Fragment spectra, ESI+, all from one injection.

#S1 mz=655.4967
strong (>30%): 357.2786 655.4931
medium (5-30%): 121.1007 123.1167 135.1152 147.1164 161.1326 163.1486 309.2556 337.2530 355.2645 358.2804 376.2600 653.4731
Fragments with one fitting formula: 163.1486 C12H19+, 161.1326 C12H17+, 123.1167 C9H15+. Formula: undetermined. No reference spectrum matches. It comes off at 501 s.

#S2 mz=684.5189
strong (>30%): 309.2585 [C23H33+] 337.2533 [C24H33O+] 355.2639 [C24H35O2+]
medium (5-30%): 145.1008 [C11H13+] 149.1340 245.1531 [C16H21O2+] 310.2597 338.2546 356.2661 412.2862 430.2918 625.4153 681.5380 682.6465
Tentative composition C40H71NNaO6+. This ion alone may not settle the call. (p = 0.52). It comes off at 510 s.

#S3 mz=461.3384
strong (>30%): 141.0655 [C6H9N2O2+] 461.3364 [precursor]
medium (5-30%): 142.0701
weak (<5%): 121.0991
Ion formula C27H45N2O4+; adduct and structure open. This scan alone may not settle the call. (p = 0.95). It comes off at 301 s.

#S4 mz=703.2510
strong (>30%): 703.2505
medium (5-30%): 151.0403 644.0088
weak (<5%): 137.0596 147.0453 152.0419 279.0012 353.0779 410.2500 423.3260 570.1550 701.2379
Tentative composition C40H40NaO10+. This scan alone may not settle the call. It comes off at 225 s.
